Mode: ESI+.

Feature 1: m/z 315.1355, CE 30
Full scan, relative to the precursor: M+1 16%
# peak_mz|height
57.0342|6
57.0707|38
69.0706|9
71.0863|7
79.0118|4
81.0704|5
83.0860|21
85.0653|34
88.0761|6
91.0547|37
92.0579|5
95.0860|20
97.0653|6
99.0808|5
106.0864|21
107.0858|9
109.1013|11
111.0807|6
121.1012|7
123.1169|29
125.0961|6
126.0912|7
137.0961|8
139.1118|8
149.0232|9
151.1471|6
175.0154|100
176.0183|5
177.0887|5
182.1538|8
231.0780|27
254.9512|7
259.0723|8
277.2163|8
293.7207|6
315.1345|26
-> Low-mass fragments fit 139.1118 C9H15O+, 137.0961 C9H13O+, 125.0961 C8H13O+, 121.1012 C9H13+, 111.0807 C7H11O+, 109.1013 C8H13+, 107.0858 C8H11+, 106.0864 C4H12NO2+, 97.0653 C6H9O+, 95.0860 C7H11+, 91.0547 C7H7+, 88.0761 C4H10NO+, 85.0653 C5H9O+, 83.0860 C6H11+, 81.0704 C6H9+, 71.0863 C5H11+, 69.0706 C5H9+, 57.0342 C3H5O+. Commonly read as 91.0547 (benzyl or tropylium), though other structures fit. Observed at 276 s.

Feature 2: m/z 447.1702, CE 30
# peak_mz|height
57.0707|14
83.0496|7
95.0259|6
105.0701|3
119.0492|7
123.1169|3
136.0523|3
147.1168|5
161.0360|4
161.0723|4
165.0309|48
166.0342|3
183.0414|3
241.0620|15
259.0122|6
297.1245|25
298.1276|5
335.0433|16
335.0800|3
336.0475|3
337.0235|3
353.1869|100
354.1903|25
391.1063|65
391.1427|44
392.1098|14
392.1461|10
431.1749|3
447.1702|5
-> Low-mass fragments fit 83.0496 C5H7O+. The spectrum may be mixed. Observed at 275 s.

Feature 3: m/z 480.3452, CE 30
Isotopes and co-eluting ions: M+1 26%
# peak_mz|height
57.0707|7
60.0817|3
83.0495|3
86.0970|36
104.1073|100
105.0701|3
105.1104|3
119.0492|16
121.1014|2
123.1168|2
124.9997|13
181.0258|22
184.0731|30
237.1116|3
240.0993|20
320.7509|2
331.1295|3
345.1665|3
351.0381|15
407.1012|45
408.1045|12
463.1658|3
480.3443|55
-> A weak lead: LPC O-16:1, C24H50NO6P, [M+H]+. This scan alone may not settle the call. (p = 0.67). Observed at 278 s.
Annotated peaks: 57.0707 C4H9+ | 86.0970 C5H12N+ | 104.1073 C5H14NO+ | 119.0492 C8H7O+ | 124.9997 C2H6O4P+ | 181.0258 C5H10O5P+ | 184.0731 C5H15NO4P+ | 240.0993 C8H19NO5P+ | 480.3443 precursor

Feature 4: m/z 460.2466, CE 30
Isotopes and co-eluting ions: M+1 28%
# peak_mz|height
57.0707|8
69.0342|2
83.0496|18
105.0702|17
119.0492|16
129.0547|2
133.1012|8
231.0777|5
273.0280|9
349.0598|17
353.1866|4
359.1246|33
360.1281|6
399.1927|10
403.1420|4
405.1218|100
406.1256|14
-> Low-mass fragments fit 133.1012 C10H13+, 105.0702 C8H9+, 83.0496 C5H7O+. Observed at 275 s.

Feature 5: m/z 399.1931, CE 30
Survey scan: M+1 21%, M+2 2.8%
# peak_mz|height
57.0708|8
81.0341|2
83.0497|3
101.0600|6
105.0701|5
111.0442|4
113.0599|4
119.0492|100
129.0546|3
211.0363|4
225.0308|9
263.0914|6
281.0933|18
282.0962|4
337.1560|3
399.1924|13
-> Ion formula probably C22H27N2O5+. (p = 0.69). Observed at 274 s.
Annotated peaks: 57.0708 C4H9+ | 101.0600 C5H9O2+ | 105.0701 C8H9+ | 111.0442 C6H7O2+ | 119.0492 C8H7O+ | 263.0914 C14H15O5+ | 281.0933 C16H13N2O3+ | 399.1924 precursor

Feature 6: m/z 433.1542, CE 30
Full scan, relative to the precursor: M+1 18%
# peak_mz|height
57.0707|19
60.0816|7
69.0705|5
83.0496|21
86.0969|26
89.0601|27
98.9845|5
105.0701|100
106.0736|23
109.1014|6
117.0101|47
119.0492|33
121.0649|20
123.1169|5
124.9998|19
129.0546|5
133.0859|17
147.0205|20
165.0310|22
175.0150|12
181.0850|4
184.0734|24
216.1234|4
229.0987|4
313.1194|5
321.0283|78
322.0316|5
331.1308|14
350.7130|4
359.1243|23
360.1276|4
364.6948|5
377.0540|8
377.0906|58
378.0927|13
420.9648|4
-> Low-mass fragments fit 133.0859 C6H13O3+, 121.0649 C8H9O+, 109.1014 C8H13+, 105.0701 C8H9+, 89.0601 C4H9O2+, 86.0969 C5H12N+, 83.0496 C5H7O+, 69.0705 C5H9+. Commonly read as 133.0859 (polyethylene glycol unit), 89.0601 (polyethylene glycol unit), though other structures fit. Observed at 278 s.

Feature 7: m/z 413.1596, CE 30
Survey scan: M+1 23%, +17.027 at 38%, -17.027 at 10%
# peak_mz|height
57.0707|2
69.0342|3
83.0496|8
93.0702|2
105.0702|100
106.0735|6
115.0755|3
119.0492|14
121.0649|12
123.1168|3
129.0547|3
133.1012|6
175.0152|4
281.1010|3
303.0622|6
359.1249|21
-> Ion formula probably C23H25O7+. (p = 0.51). Observed at 274 s.
Annotated peaks: 83.0496 C5H7O+ | 105.0702 C8H9+ | 119.0492 C8H7O+ | 121.0649 C8H9O+ | 133.1012 C10H13+

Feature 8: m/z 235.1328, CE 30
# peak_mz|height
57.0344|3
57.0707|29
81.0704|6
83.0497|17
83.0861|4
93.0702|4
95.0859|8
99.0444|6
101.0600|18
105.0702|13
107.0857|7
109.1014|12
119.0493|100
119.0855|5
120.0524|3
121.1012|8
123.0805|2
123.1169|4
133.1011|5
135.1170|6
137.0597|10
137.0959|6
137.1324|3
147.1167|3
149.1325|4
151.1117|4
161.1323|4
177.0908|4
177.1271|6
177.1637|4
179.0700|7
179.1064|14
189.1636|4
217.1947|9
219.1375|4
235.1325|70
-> Likely formula C14H18O3 ([M+H]+, ion C14H19O3+). (p = 0.86) The spectrum may be mixed. Observed at 277 s.
Annotated peaks: 57.0707 C4H9+ | 81.0704 C6H9+ | 83.0497 C5H7O+ | 95.0859 C7H11+ | 99.0444 C5H7O2+ | 101.0600 C5H9O2+ | 105.0702 C8H9+ | 107.0857 C8H11+ | 109.1014 C8H13+ | 119.0493 C8H7O+ | 119.0855 C9H11+ | 121.1012 C9H13+ | 133.1011 C10H13+ | 135.1170 C10H15+ | 137.0597 C8H9O2+ (loss of C6H10O) | 137.0959 C9H13O+ (loss of C5H6O2) | 161.1323 C12H17+ (loss of C2H2O3) | 177.1271 C12H17O+ (loss of C2H2O2) | 179.0700 C10H11O3+ (loss of C4H8) | 179.1064 C11H15O2+ (loss of C3H4O) | 235.1325 precursor

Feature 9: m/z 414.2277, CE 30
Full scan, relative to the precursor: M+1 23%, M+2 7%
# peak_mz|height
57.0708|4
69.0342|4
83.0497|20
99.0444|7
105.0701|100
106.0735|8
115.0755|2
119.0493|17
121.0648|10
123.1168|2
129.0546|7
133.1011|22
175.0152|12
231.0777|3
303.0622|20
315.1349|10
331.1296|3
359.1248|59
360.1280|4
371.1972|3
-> Likely formula C24H28O5 ([M+NH4]+, ion C24H32NO5+). (p = 0.75). Observed at 275 s.
Annotated peaks: 57.0708 C4H9+ | 83.0497 C5H7O+ | 99.0444 C5H7O2+ | 105.0701 C8H9+ | 119.0493 C8H7O+ | 121.0648 C8H9O+ | 129.0546 C6H9O3+ | 133.1011 C10H13+

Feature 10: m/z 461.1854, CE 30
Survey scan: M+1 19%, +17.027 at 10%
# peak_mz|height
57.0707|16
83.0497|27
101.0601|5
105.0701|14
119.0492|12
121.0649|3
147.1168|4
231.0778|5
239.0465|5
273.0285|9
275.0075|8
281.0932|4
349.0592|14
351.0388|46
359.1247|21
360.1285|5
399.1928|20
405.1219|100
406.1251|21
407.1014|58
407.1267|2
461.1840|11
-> Low-mass fragments fit 105.0701 C8H9+, 83.0497 C5H7O+. Observed at 279 s.

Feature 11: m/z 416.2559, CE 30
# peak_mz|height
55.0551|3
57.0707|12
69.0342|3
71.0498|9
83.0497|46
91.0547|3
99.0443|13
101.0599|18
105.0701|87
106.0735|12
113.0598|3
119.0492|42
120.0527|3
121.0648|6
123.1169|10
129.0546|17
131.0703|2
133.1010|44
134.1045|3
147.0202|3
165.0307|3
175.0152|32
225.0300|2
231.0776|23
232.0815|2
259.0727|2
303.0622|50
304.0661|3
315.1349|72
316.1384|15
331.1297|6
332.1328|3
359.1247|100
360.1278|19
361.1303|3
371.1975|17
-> Low-mass fragments fit 133.1010 C10H13+, 129.0546 C6H9O3+, 121.0648 C8H9O+, 105.0701 C8H9+, 101.0599 C5H9O2+, 99.0443 C5H7O2+, 83.0497 C5H7O+, 71.0498 C4H7O+. The spectrum may be mixed. Observed at 275 s.

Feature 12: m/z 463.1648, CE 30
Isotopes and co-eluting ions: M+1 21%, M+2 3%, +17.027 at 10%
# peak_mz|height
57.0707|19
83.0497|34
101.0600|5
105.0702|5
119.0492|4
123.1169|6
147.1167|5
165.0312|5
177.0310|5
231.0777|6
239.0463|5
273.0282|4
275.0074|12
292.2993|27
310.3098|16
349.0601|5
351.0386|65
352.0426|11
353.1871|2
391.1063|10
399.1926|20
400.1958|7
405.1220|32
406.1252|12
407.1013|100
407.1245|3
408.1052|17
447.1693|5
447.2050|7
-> Ion formula probably C20H33O8P2+. (p = 0.75). Observed at 276 s.
Annotated peaks: 57.0707 C4H9+ | 83.0497 C5H7O+ | 101.0600 C5H9O2+ | 105.0702 C8H9+ | 147.1167 C11H15+ | 165.0312 C5H10O4P+ | 177.0310 C6H10O4P+ | 231.0777 C10H16O4P+ | 239.0463 C11H12O4P+ | 273.0282 C7H15O7P2+ | 349.0601 C13H19O7P2+ | 391.1063 C16H25O7P2+ (loss of C4H8O) | 405.1220 C17H27O7P2+ (loss of C3H6O) | 407.1013 C16H25O8P2+ (loss of C4H8)
Candidates for C20H32O8P2 [M+H]+, with the chance of each: COP1(=O)OCC2(CO1)COP(=O)(Oc1ccc(C(C)(C)C)cc1C(C)(C)C)OC2 (in silico), p=0.16 | none of these, p=0.84

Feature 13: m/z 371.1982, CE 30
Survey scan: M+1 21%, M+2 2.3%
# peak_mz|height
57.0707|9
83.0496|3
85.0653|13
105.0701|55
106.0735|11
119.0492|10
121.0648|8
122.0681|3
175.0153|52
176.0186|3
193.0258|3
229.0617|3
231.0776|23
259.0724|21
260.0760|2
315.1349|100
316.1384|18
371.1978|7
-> Low-mass fragments fit 121.0648 C8H9O+, 105.0701 C8H9+, 85.0653 C5H9O+. Observed at 276 s.

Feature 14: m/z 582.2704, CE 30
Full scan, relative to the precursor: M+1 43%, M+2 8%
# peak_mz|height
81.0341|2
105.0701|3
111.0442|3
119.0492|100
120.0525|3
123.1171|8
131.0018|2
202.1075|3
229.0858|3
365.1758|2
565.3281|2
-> Tentative formulas, best first: C27H45NNaO9S+ 0.54; C32H40NO9+ 0.46. If right, neutral C27H45NO9S, [M+Na]+. Observed at 275 s.

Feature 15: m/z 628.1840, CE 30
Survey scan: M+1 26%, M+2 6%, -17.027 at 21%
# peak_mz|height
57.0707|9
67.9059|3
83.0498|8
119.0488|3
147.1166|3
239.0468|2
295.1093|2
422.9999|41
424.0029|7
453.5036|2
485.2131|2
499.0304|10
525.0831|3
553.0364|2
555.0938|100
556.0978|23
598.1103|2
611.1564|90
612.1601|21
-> Tentative formulas, best first: C29H33F3NO9S+ 0.15. Low-mass fragments fit 83.0498 C5H7O+. Observed at 277 s.

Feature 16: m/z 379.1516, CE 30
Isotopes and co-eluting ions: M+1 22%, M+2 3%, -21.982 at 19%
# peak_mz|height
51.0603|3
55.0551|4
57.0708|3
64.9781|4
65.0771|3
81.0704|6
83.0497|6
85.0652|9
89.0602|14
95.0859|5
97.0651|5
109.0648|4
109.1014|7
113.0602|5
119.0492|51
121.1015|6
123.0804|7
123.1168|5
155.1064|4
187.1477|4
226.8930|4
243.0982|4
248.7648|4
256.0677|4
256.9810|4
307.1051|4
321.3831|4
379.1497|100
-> Tentative formulas, best first: C21H24NaO5+ 0.16. Low-mass fragments fit 123.0804 C8H11O+, 121.1015 C9H13+, 113.0602 C6H9O2+, 109.1014 C8H13+, 109.0648 C7H9O+, 97.0651 C6H9O+, 95.0859 C7H11+, 89.0602 C4H9O2+, 85.0652 C5H9O+, 83.0497 C5H7O+, 81.0704 C6H9+. Commonly read as 89.0602 (polyethylene glycol unit), though other structures fit. Observed at 274 s.

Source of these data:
Source: Cricetulus griseus
Mass spectrometer: Thermo Q Exactive Orbitrap
Sample metadata: extract: acidified chloroform/methanol (1:2); material: Golgi membrane from CHO cells; chromatography: Reversed phase; ACQUITY BEH C8 column (2.1 × 100 mm, 1.7 µm); Golgi membrane sample
Title: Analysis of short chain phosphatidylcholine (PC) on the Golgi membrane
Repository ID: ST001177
